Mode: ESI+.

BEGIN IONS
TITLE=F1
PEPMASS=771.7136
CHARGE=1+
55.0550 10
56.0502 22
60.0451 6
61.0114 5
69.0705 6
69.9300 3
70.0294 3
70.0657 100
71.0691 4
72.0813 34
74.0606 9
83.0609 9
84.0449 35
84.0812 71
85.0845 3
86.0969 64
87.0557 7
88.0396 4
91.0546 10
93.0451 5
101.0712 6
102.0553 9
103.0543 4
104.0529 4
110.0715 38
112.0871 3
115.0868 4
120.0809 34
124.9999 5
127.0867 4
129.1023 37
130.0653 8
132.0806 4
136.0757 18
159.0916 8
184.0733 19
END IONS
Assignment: By mass alone: 159.0916 C10H11N2+, 130.0653 C9H8N+, 120.0809 C8H10N+, 110.0715 C5H8N3+, 102.0553 C4H8NO2+, 101.0712 C4H9N2O+, 91.0546 C7H7+, 87.0557 C3H7N2O+, 86.0969 C5H12N+, 84.0812 C5H10N+, 84.0449 C4H6NO+, 83.0609 C4H7N2+, 74.0606 C3H8NO+, 72.0813 C4H10N+, 70.0657 C4H8N+, 69.0705 C5H9+, 60.0451 C2H6NO+, 56.0502 C3H6N+, 55.0550 C4H7+. No confident formula. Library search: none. It comes off at 2.8 min.

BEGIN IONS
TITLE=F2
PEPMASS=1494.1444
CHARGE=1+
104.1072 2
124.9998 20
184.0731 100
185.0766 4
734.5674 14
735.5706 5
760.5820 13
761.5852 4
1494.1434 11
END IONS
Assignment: A weak lead: PC O-32:0;O, C40H82NO8P, [2M+Na]+. This ion alone may not settle the call. (p = 0.57). It comes off at 4.1 min.

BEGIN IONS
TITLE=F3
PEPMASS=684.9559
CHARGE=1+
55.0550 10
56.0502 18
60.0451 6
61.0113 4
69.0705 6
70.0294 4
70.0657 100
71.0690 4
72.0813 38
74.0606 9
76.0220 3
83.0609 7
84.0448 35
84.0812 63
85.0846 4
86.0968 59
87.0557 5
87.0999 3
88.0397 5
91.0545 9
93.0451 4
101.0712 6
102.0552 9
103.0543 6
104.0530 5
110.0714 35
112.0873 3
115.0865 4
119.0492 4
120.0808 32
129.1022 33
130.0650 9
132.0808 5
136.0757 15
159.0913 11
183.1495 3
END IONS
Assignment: By mass alone: 159.0913 C10H11N2+, 130.0650 C9H8N+, 120.0808 C8H10N+, 110.0714 C5H8N3+, 103.0543 C8H7+, 102.0552 C4H8NO2+, 101.0712 C4H9N2O+, 91.0545 C7H7+, 87.0557 C3H7N2O+, 86.0968 C5H12N+, 84.0812 C5H10N+, 84.0448 C4H6NO+, 83.0609 C4H7N2+, 74.0606 C3H8NO+, 72.0813 C4H10N+, 70.0657 C4H8N+, 69.0705 C5H9+, 60.0451 C2H6NO+, 56.0502 C3H6N+, 55.0550 C4H7+. No confident formula. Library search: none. It comes off at 2.5 min.

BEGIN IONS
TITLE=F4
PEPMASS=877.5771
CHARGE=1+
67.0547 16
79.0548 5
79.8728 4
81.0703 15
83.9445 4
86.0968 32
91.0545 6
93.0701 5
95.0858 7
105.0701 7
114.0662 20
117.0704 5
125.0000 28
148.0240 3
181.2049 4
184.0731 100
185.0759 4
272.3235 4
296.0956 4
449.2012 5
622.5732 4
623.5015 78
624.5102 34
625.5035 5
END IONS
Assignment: By mass alone: 117.0704 C9H9+, 114.0662 C4H8N3O+, 105.0701 C8H9+, 95.0858 C7H11+, 91.0545 C7H7+, 86.0968 C5H12N+, 81.0703 C6H9+, 79.0548 C6H7+, 67.0547 C5H7+. No confident formula. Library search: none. It comes off at 3.9 min.

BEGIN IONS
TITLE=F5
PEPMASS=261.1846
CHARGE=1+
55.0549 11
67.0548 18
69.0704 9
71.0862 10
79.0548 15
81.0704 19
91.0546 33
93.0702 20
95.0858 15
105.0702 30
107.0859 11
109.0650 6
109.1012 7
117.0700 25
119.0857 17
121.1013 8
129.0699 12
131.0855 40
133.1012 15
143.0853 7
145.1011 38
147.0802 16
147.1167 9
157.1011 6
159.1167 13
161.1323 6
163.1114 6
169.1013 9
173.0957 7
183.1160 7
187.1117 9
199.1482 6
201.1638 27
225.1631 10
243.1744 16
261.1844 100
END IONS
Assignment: A weak lead: FA 17:4;O, C17H26O3, [M+H-H2O]+. (p = 0.52). It comes off at 2.8 min.
Peaks:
- 261.1844 precursor
- 243.1744 C17H23O+ loss of H2O
- 225.1631 C17H21+ loss of 2 H2O
- 201.1638 C15H21+ loss of C2H4O2
- 199.1482 C15H19+ loss of C2H6O2
- 187.1117 C13H15O+ loss of C4H10O
- 173.0957 C12H13O+ loss of C5H12O
- 163.1114 C11H15O+ loss of C6H10O
- 161.1323 C12H17+
- 159.1167 C12H15+
- 157.1011 C12H13+
- 147.1167 C11H15+
- 147.0802 C10H11O+
- 145.1011 C11H13+
- 143.0853 C11H11+
- 133.1012 C10H13+
- 131.0855 C10H11+
- 129.0699 C10H9+
- 121.1013 C9H13+
- 119.0857 C9H11+
- 117.0700 C9H9+
- 109.1012 C8H13+
- 109.0650 C7H9O+
- 107.0859 C8H11+
- 105.0702 C8H9+
- 95.0858 C7H11+
- 93.0702 C7H9+
- 91.0546 C7H7+
- 81.0704 C6H9+
- 79.0548 C6H7+
- 71.0862 C5H11+
- 69.0704 C5H9+
- 67.0548 C5H7+
- 55.0549 C4H7+

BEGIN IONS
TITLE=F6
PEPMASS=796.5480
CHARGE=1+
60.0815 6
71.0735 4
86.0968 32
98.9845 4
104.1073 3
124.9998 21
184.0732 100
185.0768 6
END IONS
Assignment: Best ion formula, uncertain: C42H80NNaO9P+. Class: Glycerophospholipids. This ion alone may not settle the call. (p = 0.86). It comes off at 3.4 min.
Peaks:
- 86.0968 C5H12N+
- 60.0815 C3H10N+

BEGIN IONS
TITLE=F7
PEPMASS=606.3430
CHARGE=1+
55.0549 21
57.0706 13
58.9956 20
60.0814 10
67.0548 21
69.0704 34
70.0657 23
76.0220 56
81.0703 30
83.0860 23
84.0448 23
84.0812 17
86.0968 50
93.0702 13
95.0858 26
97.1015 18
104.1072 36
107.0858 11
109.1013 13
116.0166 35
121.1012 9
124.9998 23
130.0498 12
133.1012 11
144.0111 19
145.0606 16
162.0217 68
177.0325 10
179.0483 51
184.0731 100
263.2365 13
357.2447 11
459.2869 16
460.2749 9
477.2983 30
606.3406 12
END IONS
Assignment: By mass alone: 145.0606 C5H9N2O3+, 133.1012 C10H13+, 130.0498 C5H8NO3+, 121.1012 C9H13+, 109.1013 C8H13+, 107.0858 C8H11+, 104.1072 C5H14NO+, 97.1015 C7H13+, 95.0858 C7H11+, 93.0702 C7H9+, 86.0968 C5H12N+, 84.0812 C5H10N+, 84.0448 C4H6NO+, 83.0860 C6H11+, 81.0703 C6H9+, 70.0657 C4H8N+, 69.0704 C5H9+, 67.0548 C5H7+, 60.0814 C3H10N+, 57.0706 C4H9+, 55.0549 C4H7+. No confident formula. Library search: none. It comes off at 2.7 min.

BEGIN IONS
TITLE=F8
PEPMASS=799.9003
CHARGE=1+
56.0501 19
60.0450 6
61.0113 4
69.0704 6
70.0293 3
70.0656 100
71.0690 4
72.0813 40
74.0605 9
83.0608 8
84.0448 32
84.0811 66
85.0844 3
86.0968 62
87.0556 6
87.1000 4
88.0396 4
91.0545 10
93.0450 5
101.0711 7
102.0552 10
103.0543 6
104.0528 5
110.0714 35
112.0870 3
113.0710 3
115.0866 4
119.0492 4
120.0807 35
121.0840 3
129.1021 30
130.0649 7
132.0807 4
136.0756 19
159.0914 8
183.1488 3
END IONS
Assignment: By mass alone: 159.0914 C10H11N2+, 130.0649 C9H8N+, 120.0807 C8H10N+, 110.0714 C5H8N3+, 103.0543 C8H7+, 102.0552 C4H8NO2+, 101.0711 C4H9N2O+, 91.0545 C7H7+, 87.0556 C3H7N2O+, 86.0968 C5H12N+, 84.0811 C5H10N+, 84.0448 C4H6NO+, 83.0608 C4H7N2+, 74.0605 C3H8NO+, 72.0813 C4H10N+, 70.0656 C4H8N+, 69.0704 C5H9+, 60.0450 C2H6NO+, 56.0501 C3H6N+. No confident formula. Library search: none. It comes off at 2.5 min.

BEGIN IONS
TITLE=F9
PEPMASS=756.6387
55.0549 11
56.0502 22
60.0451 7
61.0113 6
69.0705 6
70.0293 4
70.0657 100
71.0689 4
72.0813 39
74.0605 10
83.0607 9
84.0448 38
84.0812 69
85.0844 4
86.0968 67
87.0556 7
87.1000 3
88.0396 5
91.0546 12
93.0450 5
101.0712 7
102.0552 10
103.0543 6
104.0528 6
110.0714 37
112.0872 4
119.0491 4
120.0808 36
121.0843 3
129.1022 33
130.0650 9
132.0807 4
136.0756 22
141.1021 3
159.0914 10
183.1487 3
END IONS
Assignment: By mass alone: 159.0914 C10H11N2+, 130.0650 C9H8N+, 120.0808 C8H10N+, 110.0714 C5H8N3+, 103.0543 C8H7+, 102.0552 C4H8NO2+, 101.0712 C4H9N2O+, 93.0450 C5H5N2+, 91.0546 C7H7+, 87.0556 C3H7N2O+, 86.0968 C5H12N+, 84.0812 C5H10N+, 84.0448 C4H6NO+, 83.0607 C4H7N2+, 74.0605 C3H8NO+, 72.0813 C4H10N+, 70.0657 C4H8N+, 69.0705 C5H9+, 60.0451 C2H6NO+, 56.0502 C3H6N+, 55.0549 C4H7+. No confident formula. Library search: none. It comes off at 2.5 min.

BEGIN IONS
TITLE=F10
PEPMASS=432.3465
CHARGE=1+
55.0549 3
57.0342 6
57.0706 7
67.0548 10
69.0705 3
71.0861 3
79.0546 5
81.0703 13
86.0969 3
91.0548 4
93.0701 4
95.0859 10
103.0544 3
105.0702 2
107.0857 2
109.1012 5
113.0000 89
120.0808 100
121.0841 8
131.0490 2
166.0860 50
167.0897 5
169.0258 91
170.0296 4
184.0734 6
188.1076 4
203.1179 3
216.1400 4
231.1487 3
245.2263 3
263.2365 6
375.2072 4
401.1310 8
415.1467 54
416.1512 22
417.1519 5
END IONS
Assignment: [M+H]+ of C27H45NO3; a weak lead is N-Stearoyl phenylalanine, CCCCCCCCCCCCCCCCCC(=O)NC(Cc1ccccc1)C(=O)O or something close to it. It comes off at 3.4 min.

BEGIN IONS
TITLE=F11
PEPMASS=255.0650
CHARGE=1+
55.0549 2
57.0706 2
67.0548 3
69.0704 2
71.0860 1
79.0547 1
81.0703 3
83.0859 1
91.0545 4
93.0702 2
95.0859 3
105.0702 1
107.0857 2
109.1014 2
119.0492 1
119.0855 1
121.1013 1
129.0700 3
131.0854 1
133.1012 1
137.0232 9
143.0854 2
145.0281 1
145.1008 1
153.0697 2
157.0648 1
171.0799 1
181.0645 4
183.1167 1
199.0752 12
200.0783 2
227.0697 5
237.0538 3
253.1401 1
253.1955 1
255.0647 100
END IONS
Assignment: Likely Hispidol, O=C1C(=Cc2ccc(O)cc2)Oc2cc(O)ccc21 or a close isomer (C15H10O4, [M+H]+). (p = 0.83). It comes off at 2.7 min.
Possible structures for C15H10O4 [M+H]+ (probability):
- Daidzein, O=c1c(-c2ccc(O)cc2)coc2cc(O)ccc12: 0.30
- Hispidol, O=C1C(=Cc2ccc(O)cc2)Oc2cc(O)ccc21: 0.25
- other: 0.45
Peaks:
- 255.0647 precursor
- 227.0697 C14H11O3+ loss of CO
- 199.0752 C13H11O2+ loss of C2O2
- 181.0645 C13H9O+ loss of C2H2O3
- 171.0799 C12H11O+ loss of C3O3
- 157.0648 C11H9O+ loss of C4H2O3
- 153.0697 C12H9+
- 145.0281 C9H5O2+
- 137.0232 C7H5O3+
- 119.0492 C8H7O+
- 91.0545 C7H7+

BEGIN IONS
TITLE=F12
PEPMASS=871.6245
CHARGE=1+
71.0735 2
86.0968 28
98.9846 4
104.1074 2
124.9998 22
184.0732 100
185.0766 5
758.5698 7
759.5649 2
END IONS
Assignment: Best ion formula, uncertain: C48H89NO10P+. What was isolated is the M+1 isotope of that ion. (p = 0.52). It comes off at 3.9 min.

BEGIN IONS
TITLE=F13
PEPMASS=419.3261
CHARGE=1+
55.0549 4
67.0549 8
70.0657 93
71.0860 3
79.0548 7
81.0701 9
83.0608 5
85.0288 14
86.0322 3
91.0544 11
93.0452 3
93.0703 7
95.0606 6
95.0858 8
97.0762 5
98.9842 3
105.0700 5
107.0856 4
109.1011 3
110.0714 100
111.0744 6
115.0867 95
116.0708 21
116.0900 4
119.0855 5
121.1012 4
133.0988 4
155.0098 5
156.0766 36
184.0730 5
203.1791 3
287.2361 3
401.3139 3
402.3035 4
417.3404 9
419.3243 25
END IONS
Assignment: C25H43N2O3+; most likely C25H42N2O3 as [M+H]+. No structure assigned. (p = 0.78). It comes off at 2.8 min.
Peaks:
- 419.3243 precursor
- 121.1012 C9H13+
- 119.0855 C9H11+
- 116.0708 C5H10NO2+
- 115.0867 C5H11N2O+
- 105.0700 C8H9+
- 97.0762 C5H9N2+
- 95.0858 C7H11+
- 95.0606 C5H7N2+
- 93.0703 C7H9+
- 91.0544 C7H7+
- 85.0288 C4H5O2+
- 83.0608 C4H7N2+
- 81.0701 C6H9+
- 79.0548 C6H7+
- 70.0657 C4H8N+
- 67.0549 C5H7+
- 55.0549 C4H7+

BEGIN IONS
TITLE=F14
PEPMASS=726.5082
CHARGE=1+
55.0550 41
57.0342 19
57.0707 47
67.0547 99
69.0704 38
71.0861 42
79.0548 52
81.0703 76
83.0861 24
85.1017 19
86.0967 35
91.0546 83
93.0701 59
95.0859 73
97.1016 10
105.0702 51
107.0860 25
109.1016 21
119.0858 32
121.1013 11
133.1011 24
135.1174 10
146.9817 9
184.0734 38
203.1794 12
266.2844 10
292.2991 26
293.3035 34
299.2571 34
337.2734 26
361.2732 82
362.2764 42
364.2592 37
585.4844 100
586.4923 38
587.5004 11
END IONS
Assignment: By mass alone: 135.1174 C10H15+, 133.1011 C10H13+, 121.1013 C9H13+, 119.0858 C9H11+, 109.1016 C8H13+, 107.0860 C8H11+, 105.0702 C8H9+, 97.1016 C7H13+, 95.0859 C7H11+, 93.0701 C7H9+, 91.0546 C7H7+, 86.0967 C5H12N+, 85.1017 C6H13+, 83.0861 C6H11+, 81.0703 C6H9+, 79.0548 C6H7+, 71.0861 C5H11+, 69.0704 C5H9+, 67.0547 C5H7+, 57.0707 C4H9+, 57.0342 C3H5O+, 55.0550 C4H7+. No confident formula. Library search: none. It comes off at 3.8 min.

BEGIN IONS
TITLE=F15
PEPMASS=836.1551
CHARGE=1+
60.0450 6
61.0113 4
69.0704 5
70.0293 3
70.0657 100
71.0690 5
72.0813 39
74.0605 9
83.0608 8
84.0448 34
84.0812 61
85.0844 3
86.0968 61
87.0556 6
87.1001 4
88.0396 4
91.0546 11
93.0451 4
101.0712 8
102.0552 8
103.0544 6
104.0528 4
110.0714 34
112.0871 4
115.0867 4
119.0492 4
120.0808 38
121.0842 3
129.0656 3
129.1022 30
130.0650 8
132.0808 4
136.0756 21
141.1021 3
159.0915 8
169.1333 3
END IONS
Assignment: By mass alone: 159.0915 C10H11N2+, 130.0650 C9H8N+, 120.0808 C8H10N+, 110.0714 C5H8N3+, 103.0544 C8H7+, 102.0552 C4H8NO2+, 101.0712 C4H9N2O+, 91.0546 C7H7+, 87.0556 C3H7N2O+, 86.0968 C5H12N+, 84.0812 C5H10N+, 84.0448 C4H6NO+, 83.0608 C4H7N2+, 74.0605 C3H8NO+, 72.0813 C4H10N+, 70.0657 C4H8N+, 60.0450 C2H6NO+. No confident formula. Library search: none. It comes off at 2.6 min.

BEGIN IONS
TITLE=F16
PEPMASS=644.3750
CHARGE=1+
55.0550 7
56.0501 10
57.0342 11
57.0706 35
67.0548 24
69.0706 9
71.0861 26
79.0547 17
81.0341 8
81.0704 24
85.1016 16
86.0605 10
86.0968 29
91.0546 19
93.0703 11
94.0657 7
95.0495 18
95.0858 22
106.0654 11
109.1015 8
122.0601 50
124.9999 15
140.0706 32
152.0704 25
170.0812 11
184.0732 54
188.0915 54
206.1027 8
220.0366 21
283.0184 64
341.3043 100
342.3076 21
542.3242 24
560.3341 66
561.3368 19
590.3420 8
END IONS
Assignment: C29H59NO12P+; most likely C29H58NO12P as [M+H]+. No structure assigned. Class: Glycerophospholipids. (p = 0.81). It comes off at 3.0 min.
Possible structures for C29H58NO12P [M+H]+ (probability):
- CCCCCCCCCCCCCCCCCC(=O)OCC(O)COP(=O)(O)OCCNCC1(O)OCC(O)C(O)C1O: 0.30
- CCCCCCCCCCCCCCCCCC(=O)OC(CO)COP(=O)(O)OCCNCC1(O)OCC(O)C(O)C1O: 0.19
- other: 0.51
Peaks:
- 560.3341 C28H51NO8P+ loss of CH8O4
- 542.3242 C28H49NO7P+
- 341.3043 C21H41O3+
- 220.0366 C7H11NO5P+
- 206.1027 C8H16NO5+
- 188.0915 C8H14NO4+
- 184.0732 C5H15NO4P+
- 170.0812 C8H12NO3+
- 152.0704 C8H10NO2+
- 140.0706 C7H10NO2+
- 124.9999 C2H6O4P+
- 122.0601 C7H8NO+
- 109.1015 C8H13+
- 106.0654 C7H8N+
- 95.0858 C7H11+
- 95.0495 C6H7O+
- 94.0657 C6H8N+
- 93.0703 C7H9+
- 91.0546 C7H7+
- 86.0968 C5H12N+
- 86.0605 C4H8NO+
- 85.1016 C6H13+
- 81.0704 C6H9+
- 81.0341 C5H5O+
- 79.0547 C6H7+
- 71.0861 C5H11+
- 69.0706 C5H9+
- 67.0548 C5H7+
- 57.0706 C4H9+
- 57.0342 C3H5O+
- 56.0501 C3H6N+
- 55.0550 C4H7+

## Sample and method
Organism: Mus musculus
Mass spectrometer: Q Exactive Plus
Study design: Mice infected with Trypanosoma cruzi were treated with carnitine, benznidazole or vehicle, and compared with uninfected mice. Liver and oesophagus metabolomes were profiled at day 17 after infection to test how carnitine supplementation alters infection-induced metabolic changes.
Material: liver
Method: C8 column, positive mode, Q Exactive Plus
Health: acute Chagas disease
Strain: C3H/HeJ
Treatment: infected, benznidazole
Time: 17 days after infection
Study: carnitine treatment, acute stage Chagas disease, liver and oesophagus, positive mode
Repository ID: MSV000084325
